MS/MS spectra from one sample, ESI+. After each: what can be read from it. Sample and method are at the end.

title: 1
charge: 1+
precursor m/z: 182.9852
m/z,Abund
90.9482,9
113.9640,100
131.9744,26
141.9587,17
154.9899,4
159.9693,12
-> Likely inorganic or metal-containing ion. Estimated probability 0.80. RT = 8.3 min

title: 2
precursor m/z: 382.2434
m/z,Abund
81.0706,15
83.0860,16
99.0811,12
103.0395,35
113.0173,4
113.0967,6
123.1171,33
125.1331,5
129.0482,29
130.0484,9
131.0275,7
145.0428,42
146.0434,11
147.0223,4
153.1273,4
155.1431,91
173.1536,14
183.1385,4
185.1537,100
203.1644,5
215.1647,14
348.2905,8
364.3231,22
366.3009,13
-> By mass alone: 125.1331 C9H17+, 123.1171 C9H15+, 113.0967 C7H13O+, 103.0395 C4H7O3+, 99.0811 C6H11O+, 83.0860 C6H11+, 81.0706 C6H9+. RT = 10.4 min

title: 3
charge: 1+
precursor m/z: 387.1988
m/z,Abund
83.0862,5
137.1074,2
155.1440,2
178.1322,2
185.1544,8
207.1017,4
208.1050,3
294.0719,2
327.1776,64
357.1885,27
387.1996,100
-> Ion formula probably C17H32NaO8+. RT = 10.4 min

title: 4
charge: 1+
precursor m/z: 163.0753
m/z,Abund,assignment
95.0493,4,
105.0339,100,C7H5O+ (loss of C3H6O)
122.0712,4,
163.0755,28,C10H11O2+ (precursor)
-> Likely formula C10H10O2 ([M+H]+, ion C10H11O2+). Estimated probability 0.88. RT = 10.4 min.
Ranked candidates for C10H10O2 [M+H]+: Allyl benzoate, C=CCOC(=O)c1ccccc1: 37%; Benzoylacetone, CC(=O)CC(=O)c1ccccc1: 25%; 1-(7-methoxycyclohepta-1,3,4,6-tetraen-1-yl)ethanone, COC1=CC=C=CC=C1C(C)=O: 10%; something else: 28%

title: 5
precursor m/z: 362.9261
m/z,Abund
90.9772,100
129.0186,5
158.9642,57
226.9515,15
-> Reads as salt cluster ion (C5H5O10Na6+). Estimated probability 0.94. RT = 10.5 min

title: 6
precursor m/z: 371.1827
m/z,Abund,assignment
85.1017,4,C6H13+
89.0601,6,
90.0634,2,
93.0703,2,C7H9+
95.0497,2,C6H7O+
111.0422,7,C4H8NaO2+
115.0867,3,
115.1257,1,
121.0649,17,C8H9O+
122.0682,8,
133.0862,5,
136.0430,3,
139.0755,2,C8H11O2+
165.0914,8,C10H13O2+
166.0941,9,
184.8896,2,
227.1279,15,C12H19O4+
228.1308,19,
259.0580,34,C12H12NaO5+
282.2806,2,
294.0527,5,
310.7799,2,
371.1832,100,C20H28NaO5+ (precursor)
-> Ion formula probably C20H28NaO5+. Estimated probability 0.59. RT = 10.7 min

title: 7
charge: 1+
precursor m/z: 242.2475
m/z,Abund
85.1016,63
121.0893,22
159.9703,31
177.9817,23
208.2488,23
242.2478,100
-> Ion formula probably C15H32NO+. RT = 10.8 min

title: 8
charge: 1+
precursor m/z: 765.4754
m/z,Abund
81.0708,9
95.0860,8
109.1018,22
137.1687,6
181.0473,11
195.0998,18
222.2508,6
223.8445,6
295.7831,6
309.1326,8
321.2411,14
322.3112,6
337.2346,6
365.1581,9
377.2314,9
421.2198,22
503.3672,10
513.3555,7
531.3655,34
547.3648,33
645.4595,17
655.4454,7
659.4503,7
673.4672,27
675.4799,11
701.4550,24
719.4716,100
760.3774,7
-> Precursor loses CH2O2 to 719.4716. By mass alone: 109.1018 C8H13+, 95.0860 C7H11+, 81.0708 C6H9+. RT = 11.1 min

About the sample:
Instrument: Q Exactive
Run details: run type: blank
Data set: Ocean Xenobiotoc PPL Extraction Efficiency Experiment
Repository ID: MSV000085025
